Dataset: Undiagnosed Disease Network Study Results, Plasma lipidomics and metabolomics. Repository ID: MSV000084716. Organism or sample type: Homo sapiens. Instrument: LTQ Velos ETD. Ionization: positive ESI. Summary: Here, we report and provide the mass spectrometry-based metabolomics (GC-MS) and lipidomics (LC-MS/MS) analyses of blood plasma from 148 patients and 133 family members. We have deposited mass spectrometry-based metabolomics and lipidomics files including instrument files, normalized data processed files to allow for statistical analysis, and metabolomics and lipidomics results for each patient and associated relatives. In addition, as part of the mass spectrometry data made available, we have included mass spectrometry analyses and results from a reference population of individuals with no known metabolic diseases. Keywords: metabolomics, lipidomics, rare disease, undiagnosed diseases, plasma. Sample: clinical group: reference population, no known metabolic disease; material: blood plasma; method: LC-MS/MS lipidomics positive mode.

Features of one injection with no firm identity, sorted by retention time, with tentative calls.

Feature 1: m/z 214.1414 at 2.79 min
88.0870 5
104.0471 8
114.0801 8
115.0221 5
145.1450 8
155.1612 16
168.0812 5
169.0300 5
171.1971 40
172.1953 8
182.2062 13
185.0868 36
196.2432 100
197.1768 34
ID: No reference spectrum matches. No confident formula. Low-mass fragments fit 145.1450 C6H17N4+.

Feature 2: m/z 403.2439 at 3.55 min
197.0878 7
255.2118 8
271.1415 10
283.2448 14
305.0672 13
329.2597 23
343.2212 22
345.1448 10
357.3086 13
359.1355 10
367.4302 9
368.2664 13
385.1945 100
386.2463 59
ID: Tentative composition C19H35N2O7+. Another ion of the same compound would help confirm this. Some main peaks are unassigned, so the spectrum may be mixed.

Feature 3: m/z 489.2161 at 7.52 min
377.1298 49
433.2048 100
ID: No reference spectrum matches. Formula candidates: C32H29N2O3+ 0.39.

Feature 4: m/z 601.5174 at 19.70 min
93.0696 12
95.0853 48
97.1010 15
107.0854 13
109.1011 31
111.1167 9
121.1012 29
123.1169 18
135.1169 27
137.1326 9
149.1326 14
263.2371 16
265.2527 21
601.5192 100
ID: Fragments: 109.1011 C8H13+, 95.0853 C7H11+. C39H69O4+; most likely C39H70O5 as [M+H-H2O]+. No structure assigned. (p = 0.84)

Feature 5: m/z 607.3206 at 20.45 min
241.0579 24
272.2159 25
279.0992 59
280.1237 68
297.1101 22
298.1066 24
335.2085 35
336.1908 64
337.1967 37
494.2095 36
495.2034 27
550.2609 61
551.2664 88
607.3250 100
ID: Tentative composition C33H51O6P2+. The selected precursor is its M+2 isotope peak.

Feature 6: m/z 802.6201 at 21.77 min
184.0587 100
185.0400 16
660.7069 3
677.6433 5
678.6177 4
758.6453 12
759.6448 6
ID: Tentative composition C45H87NO8P+. The selected precursor is its M+2 isotope peak.

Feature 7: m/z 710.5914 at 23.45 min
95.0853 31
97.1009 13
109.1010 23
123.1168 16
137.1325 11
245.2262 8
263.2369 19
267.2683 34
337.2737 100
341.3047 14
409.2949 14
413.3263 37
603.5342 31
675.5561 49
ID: C42H80NO7+; most likely C42H76O7 as [M+NH4]+. No structure assigned. (p = 0.98)

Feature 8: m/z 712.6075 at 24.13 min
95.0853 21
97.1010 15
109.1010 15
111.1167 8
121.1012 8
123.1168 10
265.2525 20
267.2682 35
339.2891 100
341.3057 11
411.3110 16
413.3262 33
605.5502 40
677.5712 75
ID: Peaks explained: 677.5712 C42H77O6+, 339.2891 C21H39O3+. C42H82NO7+; most likely C42H78O7 as [M+NH4]+. No structure assigned. Class: Glycerolipids. (p = 0.99).
Possible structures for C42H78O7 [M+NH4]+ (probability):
8% CCCCCCCCC=CCCCCCCCC(=O)OCC(CO)OC(CO)COC(=O)CCCCCCCC=CCCCCCCCC
4% CCCCCCCCC=CCCCCCCCC(=O)OCC(O)COCC(O)COC(=O)CCCCCCCC=CCCCCCCCC
88% something else

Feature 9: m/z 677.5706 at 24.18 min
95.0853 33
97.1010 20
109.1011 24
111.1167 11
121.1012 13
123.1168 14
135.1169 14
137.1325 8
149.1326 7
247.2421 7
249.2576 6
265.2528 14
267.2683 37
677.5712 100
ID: Main product ions: 267.2683 C18H35O+, 109.1011 C8H13+, 95.0853 C7H11+. Tentative composition C42H77O6+. (p = 0.83)

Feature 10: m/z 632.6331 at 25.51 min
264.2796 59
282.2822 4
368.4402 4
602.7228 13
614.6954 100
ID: Tentative composition C42H82NO2+. This scan alone may not settle the call. Some main peaks are unassigned, so the spectrum may be mixed.

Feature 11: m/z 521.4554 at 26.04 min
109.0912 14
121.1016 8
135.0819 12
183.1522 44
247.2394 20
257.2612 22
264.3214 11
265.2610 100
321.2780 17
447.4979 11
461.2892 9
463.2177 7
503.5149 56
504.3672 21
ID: The ion is C33H61O4+. This scan alone may not settle the call.

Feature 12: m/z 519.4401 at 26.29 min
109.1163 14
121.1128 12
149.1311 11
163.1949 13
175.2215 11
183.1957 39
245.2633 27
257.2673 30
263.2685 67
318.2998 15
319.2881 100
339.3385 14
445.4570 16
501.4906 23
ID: Tentative composition C33H59O4+. This scan alone may not settle the call.

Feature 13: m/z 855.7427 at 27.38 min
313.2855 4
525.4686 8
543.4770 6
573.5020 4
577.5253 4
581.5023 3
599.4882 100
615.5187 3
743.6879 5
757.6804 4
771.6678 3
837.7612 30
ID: Fragments: 743.6879 C49H91O4+, 543.4770 C36H63O3+, 525.4686 C36H61O2+. Tentative composition C55H99O6+. Some main peaks are unassigned, so the spectrum may be mixed.

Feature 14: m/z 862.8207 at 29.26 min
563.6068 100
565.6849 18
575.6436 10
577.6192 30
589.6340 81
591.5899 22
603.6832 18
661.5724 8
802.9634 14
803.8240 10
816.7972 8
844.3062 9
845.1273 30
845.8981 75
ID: Tentative composition C55H108NO5+.

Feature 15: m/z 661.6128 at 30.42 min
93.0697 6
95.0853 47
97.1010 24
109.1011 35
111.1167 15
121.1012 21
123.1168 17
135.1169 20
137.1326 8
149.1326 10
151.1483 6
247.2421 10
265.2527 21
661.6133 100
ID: Fragment formulas: 109.1011 C8H13+, 95.0853 C7H11+. Tentative composition C43H81O4+. (p = 0.56)

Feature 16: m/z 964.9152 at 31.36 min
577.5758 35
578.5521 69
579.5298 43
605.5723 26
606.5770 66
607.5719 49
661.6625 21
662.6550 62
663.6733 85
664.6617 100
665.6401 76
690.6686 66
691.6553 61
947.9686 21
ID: Tentative composition C61H120NO6+. The selected precursor is its M+2 isotope peak.
